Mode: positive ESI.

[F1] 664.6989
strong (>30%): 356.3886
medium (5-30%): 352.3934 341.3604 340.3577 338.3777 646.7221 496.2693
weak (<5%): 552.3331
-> Reads as inorganic or metal-containing ion. A better scan would help confirm this. Retention 71.1 min.

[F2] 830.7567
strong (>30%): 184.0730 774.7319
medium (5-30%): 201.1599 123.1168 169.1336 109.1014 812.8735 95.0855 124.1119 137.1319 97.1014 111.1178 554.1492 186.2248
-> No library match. No formula scored well. By mass alone: 124.1119 C8H14N+, 123.1168 C9H15+, 111.1178 C8H15+, 109.1014 C8H13+, 97.1014 C7H13+, 95.0855 C7H11+. Retention 71.1 min.

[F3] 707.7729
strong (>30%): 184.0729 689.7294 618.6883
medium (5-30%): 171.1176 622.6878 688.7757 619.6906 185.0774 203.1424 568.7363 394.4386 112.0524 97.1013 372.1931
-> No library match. No formula scored well. By mass alone: 171.1176 C13H15+, 97.1013 C7H13+. Retention 71.2 min.

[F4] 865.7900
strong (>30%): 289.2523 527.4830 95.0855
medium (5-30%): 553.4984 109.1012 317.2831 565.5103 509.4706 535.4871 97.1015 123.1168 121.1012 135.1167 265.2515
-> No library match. No formula scored well. By mass alone: 135.1167 C10H15+, 123.1168 C9H15+, 121.1012 C9H13+, 109.1012 C8H13+, 97.1015 C7H13+, 95.0855 C7H11+. Retention 71.2 min.

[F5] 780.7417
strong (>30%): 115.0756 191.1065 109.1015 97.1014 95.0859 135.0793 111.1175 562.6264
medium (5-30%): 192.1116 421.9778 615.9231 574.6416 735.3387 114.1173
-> Ion formula probably C49H98NO5+. Likely class: Glycerolipids. Retention 71.2 min.
Annotated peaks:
  m/z 562.6264 C39H80N+
  m/z 191.1065 C12H15O2+
  m/z 115.0756 C6H11O2+
  m/z 111.1175 C8H15+
  m/z 109.1015 C8H13+
  m/z 97.1014 C7H13+
  m/z 95.0859 C7H11+

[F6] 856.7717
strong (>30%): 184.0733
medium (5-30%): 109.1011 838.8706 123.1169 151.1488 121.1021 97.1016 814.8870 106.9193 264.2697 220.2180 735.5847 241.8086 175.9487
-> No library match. No formula scored well. By mass alone: 151.1488 C11H19+, 123.1169 C9H15+, 121.1021 C9H13+, 109.1011 C8H13+, 97.1016 C7H13+. Retention 71.2 min.

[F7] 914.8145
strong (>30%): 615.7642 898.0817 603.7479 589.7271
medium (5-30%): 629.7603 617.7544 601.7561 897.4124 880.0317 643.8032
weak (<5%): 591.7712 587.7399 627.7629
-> Ion formula probably C58H108NO6+. Retention 71.2 min.

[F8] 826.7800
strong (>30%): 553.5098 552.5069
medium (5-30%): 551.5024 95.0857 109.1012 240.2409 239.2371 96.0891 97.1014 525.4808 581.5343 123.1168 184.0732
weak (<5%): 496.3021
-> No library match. No formula scored well. By mass alone: 123.1168 C9H15+, 109.1012 C8H13+, 97.1014 C7H13+, 95.0857 C7H11+. Retention 71.3 min.

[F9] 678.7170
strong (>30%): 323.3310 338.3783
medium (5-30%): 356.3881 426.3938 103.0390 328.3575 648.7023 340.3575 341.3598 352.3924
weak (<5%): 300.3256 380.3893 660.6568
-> Ion formula probably C45H92NO2+. A better scan would help confirm this. Retention 71.4 min.
Annotated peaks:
  m/z 648.7023 C44H90NO+ (loss of CH2O)
  m/z 380.3893 C25H50NO+
  m/z 356.3881 C23H50NO+
  m/z 352.3924 C24H50N+
  m/z 340.3575 C22H46NO+
  m/z 338.3783 C23H48N+
  m/z 328.3575 C21H46NO+
  m/z 323.3310 C22H43O+
  m/z 300.3256 C19H42NO+

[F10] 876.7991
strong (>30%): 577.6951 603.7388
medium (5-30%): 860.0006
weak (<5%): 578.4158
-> Ion formula probably C55H106NO6+. Retention 71.4 min.

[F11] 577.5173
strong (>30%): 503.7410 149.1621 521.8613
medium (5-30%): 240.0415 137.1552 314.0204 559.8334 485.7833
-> Ion formula C37H69O4+; adduct and structure open. A better scan would help confirm this. Retention 71.4 min.

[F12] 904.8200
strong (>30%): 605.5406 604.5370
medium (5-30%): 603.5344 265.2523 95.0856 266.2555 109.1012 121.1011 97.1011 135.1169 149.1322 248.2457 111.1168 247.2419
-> Ion formula probably C57H108NO6+. What was isolated is the M+2 isotope of that ion. Retention 71.4 min.

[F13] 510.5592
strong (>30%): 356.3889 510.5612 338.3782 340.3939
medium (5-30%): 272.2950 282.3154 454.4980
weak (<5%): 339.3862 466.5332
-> Ion C34H72NO+, likely [M]+ of C34H72NO; structure open. Retention 71.5 min.
Possible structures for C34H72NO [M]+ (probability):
  CCCCCCCCCCCCCCCCC[N+](CCO)(CCCC)CCCCCCCCCCC (in silico), p=0.14
  none of these, p=0.86
Annotated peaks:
  m/z 510.5612 C34H72NO+ (precursor)
  m/z 454.4980 C30H64NO+ (loss of C4H8)
  m/z 356.3889 C23H50NO+
  m/z 340.3939 C23H50N+
  m/z 338.3782 C23H48N+
  m/z 282.3154 C19H40N+
  m/z 272.2950 C17H38NO+

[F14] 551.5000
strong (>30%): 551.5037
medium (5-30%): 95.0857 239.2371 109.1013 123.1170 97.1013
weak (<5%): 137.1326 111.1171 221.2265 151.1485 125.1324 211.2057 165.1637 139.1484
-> Ion formula C35H67O4+; adduct and structure open. Likely class: Glycerolipids. Retention 71.6 min.
Annotated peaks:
  m/z 551.5037 C35H67O4+ (precursor)
  m/z 239.2371 C16H31O+
  m/z 221.2265 C16H29+
  m/z 211.2057 C14H27O+
  m/z 165.1637 C12H21+
  m/z 151.1485 C11H19+
  m/z 139.1484 C10H19+
  m/z 137.1326 C10H17+
  m/z 125.1324 C9H17+
  m/z 123.1170 C9H15+
  m/z 111.1171 C8H15+
  m/z 109.1013 C8H13+
  m/z 97.1013 C7H13+
  m/z 95.0857 C7H11+

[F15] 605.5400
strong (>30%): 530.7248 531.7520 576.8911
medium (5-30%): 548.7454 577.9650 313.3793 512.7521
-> Ion formula probably C39H71O4+. What was isolated is the M+2 isotope of that ion. Retention 71.6 min.

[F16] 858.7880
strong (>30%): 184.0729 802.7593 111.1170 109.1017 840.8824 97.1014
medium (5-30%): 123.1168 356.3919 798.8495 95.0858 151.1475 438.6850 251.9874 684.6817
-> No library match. No formula scored well. By mass alone: 123.1168 C9H15+, 111.1170 C8H15+, 109.1017 C8H13+, 97.1014 C7H13+, 95.0858 C7H11+. Retention 71.7 min.

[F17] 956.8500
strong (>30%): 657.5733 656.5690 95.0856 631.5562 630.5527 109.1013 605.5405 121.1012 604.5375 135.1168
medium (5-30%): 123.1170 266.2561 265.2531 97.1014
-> Ion formula probably C61H112NO6+. What was isolated is the M+2 isotope of that ion. Retention 71.7 min.

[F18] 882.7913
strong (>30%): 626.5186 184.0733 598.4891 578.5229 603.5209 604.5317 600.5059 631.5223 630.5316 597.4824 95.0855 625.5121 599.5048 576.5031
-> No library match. No formula scored well. By mass alone: 95.0855 C7H11+. Retention 71.7 min.

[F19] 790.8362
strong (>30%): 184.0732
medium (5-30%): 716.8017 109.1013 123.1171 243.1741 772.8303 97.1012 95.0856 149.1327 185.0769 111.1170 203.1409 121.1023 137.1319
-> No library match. No formula scored well. Neutral losses: H2O to 772.8303. By mass alone: 149.1327 C11H17+, 123.1171 C9H15+, 121.1023 C9H13+, 111.1170 C8H15+, 109.1013 C8H13+, 97.1012 C7H13+, 95.0856 C7H11+. Retention 71.7 min.

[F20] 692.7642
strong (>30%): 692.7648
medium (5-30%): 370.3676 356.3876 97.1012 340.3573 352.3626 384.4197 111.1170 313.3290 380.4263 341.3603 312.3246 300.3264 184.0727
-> Reads as inorganic or metal-containing ion. A better scan would help confirm this. Retention 71.7 min.

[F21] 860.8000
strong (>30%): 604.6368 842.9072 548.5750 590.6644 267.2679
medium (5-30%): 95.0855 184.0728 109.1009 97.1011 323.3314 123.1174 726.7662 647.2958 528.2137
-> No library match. No formula scored well. By mass alone: 123.1174 C9H15+, 109.1009 C8H13+, 97.1011 C7H13+, 95.0855 C7H11+. Retention 71.8 min.

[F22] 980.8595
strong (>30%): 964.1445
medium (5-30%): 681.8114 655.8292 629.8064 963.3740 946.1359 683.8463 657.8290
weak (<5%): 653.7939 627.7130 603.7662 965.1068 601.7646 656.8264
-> Ion formula probably C63H114NO6+. Much of the strong signal is not assigned to this ion. Retention 71.8 min.

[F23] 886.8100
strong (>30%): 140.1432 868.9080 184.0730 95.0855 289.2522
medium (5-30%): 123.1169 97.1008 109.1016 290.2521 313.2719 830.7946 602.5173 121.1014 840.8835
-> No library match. No formula scored well. By mass alone: 140.1432 C9H18N+, 123.1169 C9H15+, 121.1014 C9H13+, 109.1016 C8H13+, 97.1008 C7H13+, 95.0855 C7H11+. Retention 71.9 min.

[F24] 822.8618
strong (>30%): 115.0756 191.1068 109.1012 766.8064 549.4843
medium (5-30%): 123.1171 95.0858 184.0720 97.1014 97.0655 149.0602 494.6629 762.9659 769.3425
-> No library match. No formula scored well. By mass alone: 123.1171 C9H15+, 109.1012 C8H13+, 97.1014 C7H13+, 97.0655 C6H9O+, 95.0858 C7H11+. Retention 71.9 min.

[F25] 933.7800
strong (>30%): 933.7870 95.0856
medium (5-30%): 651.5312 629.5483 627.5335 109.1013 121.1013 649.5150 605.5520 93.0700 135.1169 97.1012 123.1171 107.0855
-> Ion formula probably C59H106NaO6+. Another ion of the same compound would help confirm this. Retention 71.9 min.
Annotated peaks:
  m/z 933.7870 C59H106NaO6+ (precursor)
  m/z 649.5150 C41H70NaO4+
  m/z 135.1169 C10H15+
  m/z 123.1171 C9H15+
  m/z 121.1013 C9H13+
  m/z 109.1013 C8H13+
  m/z 107.0855 C8H11+
  m/z 97.1012 C7H13+
  m/z 95.0856 C7H11+
  m/z 93.0700 C7H9+

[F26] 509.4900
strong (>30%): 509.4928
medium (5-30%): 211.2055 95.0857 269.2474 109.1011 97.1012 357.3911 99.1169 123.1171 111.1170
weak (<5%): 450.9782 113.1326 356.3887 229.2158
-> Ion formula probably C33H65O3+. Retention 71.9 min.
Annotated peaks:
  m/z 509.4928 C33H65O3+ (precursor)
  m/z 269.2474 C17H33O2+
  m/z 229.2158 C14H29O2+
  m/z 211.2055 C14H27O+
  m/z 123.1171 C9H15+
  m/z 113.1326 C8H17+
  m/z 111.1170 C8H15+
  m/z 109.1011 C8H13+
  m/z 99.1169 C7H15+
  m/z 97.1012 C7H13+
  m/z 95.0857 C7H11+

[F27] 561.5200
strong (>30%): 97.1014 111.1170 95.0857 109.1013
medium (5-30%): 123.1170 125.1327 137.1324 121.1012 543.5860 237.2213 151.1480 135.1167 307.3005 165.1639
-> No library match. Tentative formulas, best first: C32H69N2O5+ (score 0.43, explains 96%); C37H69O3+ (score 0.14, explains 96%). By mass alone: 165.1639 C12H21+, 151.1480 C11H19+, 137.1324 C10H17+, 135.1167 C10H15+, 125.1327 C9H17+, 123.1170 C9H15+, 121.1012 C9H13+, 111.1170 C8H15+, 109.1013 C8H13+, 97.1014 C7H13+, 95.0857 C7H11+. Retention 71.9 min.

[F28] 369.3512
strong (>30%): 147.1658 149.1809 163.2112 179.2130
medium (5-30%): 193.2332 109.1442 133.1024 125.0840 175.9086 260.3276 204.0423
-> Ion formula C27H45+; adduct and structure open. A better scan would help confirm this. Much of the strong signal is not assigned to this ion. Retention 71.9 min.

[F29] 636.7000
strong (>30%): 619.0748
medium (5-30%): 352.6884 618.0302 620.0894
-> Ion formula probably C43H90NO+. Retention 71.9 min.

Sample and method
Sample origin: Homo sapiens
Acquired on: LTQ Orbitrap Velos
Sample metadata: treatment: icMERS-CoV infection; time: 48 h; method: lipidomics LC-MS/MS positive mode, HSS T3 column, LTQ Orbitrap Velos; material: primary human airway epithelial cells
Project: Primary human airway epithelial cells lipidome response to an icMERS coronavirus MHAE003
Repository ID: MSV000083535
